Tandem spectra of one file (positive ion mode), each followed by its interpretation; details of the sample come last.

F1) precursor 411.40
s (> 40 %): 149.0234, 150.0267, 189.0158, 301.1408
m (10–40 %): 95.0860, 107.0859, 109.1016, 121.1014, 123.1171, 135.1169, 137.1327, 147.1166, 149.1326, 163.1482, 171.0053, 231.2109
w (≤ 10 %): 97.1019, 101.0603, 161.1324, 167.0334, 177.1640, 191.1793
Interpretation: Small ions: 137.1327 C10H17+, 123.1171 C9H15+, 121.1014 C9H13+, 109.1016 C8H13+, 107.0859 C8H11+, 101.0603 C5H9O2+, 97.1019 C7H13+, 95.0860 C7H11+. No confident formula. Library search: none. It comes off at 3790 s.

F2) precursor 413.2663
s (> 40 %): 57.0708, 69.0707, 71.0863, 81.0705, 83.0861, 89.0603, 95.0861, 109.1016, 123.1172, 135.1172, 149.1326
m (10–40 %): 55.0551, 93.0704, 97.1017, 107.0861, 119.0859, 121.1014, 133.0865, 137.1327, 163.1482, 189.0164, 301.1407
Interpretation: Small ions: 137.1327 C10H17+, 135.1172 C10H15+, 123.1172 C9H15+, 121.1014 C9H13+, 119.0859 C9H11+, 109.1016 C8H13+, 107.0861 C8H11+, 97.1017 C7H13+, 95.0861 C7H11+, 93.0704 C7H9+, 89.0603 C4H9O2+, 83.0861 C6H11+, 81.0705 C6H9+, 71.0863 C5H11+, 69.0707 C5H9+, 55.0551 C4H7+. No confident formula. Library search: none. It comes off at 3783 s.

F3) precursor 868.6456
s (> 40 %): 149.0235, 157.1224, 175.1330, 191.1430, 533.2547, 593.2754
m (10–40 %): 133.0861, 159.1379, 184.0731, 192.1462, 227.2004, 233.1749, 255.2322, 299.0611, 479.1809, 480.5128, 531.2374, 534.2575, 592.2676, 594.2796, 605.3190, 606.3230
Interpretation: No confident formula. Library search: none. It comes off at 3791 s.

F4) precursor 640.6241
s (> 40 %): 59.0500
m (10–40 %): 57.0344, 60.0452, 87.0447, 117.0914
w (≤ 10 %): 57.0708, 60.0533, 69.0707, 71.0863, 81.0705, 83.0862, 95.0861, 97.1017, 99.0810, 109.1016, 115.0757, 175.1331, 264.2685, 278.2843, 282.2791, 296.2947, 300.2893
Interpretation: Small ions: 117.0914 C6H13O2+, 115.0757 C6H11O2+, 99.0810 C6H11O+, 95.0861 C7H11+, 87.0447 C4H7O2+, 81.0705 C6H9+, 71.0863 C5H11+, 60.0452 C2H6NO+, 59.0500 C3H7O+. No confident formula. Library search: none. It comes off at 3786 s.

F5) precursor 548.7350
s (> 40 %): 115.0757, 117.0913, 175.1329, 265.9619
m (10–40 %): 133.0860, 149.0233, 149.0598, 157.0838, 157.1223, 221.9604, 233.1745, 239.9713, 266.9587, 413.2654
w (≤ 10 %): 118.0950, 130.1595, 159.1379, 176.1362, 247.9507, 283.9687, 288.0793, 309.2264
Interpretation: Small ions: 130.1595 C8H20N+, 117.0913 C6H13O2+, 115.0757 C6H11O2+. No confident formula. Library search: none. It comes off at 3792 s.

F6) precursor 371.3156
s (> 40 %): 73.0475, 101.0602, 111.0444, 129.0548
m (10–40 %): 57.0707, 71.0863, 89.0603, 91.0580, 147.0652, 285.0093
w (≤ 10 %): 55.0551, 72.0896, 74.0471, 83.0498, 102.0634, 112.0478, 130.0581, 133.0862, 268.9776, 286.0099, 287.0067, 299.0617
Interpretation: Small ions: 129.0548 C6H9O3+, 111.0444 C6H7O2+, 101.0602 C5H9O2+, 89.0603 C4H9O2+, 83.0498 C5H7O+, 71.0863 C5H11+. No confident formula. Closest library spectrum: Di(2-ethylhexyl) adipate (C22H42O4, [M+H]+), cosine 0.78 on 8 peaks; too weak to name it. It comes off at 3793 s.

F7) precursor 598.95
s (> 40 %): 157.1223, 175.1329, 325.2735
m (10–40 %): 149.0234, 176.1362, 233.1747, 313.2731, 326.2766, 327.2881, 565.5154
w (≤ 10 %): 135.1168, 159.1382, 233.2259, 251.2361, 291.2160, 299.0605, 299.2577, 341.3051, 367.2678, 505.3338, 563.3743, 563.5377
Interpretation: No confident formula. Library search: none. It comes off at 3787 s.

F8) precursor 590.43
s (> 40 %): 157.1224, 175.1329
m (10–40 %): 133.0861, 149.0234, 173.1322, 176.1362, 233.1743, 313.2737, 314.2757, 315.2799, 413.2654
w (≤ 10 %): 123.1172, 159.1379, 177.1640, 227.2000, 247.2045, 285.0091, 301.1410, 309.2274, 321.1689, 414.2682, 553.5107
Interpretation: Small ions: 123.1172 C9H15+. No confident formula. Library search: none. It comes off at 3782 s.

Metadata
Organism or sample type: Theonella swinhoei
Mass spectrometer: Q Exactive
Study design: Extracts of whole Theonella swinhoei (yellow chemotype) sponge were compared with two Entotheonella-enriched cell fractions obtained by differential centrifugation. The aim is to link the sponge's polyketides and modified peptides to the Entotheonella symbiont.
Sample metadata: strain: yellow chemotype; material: whole sponge
Dataset: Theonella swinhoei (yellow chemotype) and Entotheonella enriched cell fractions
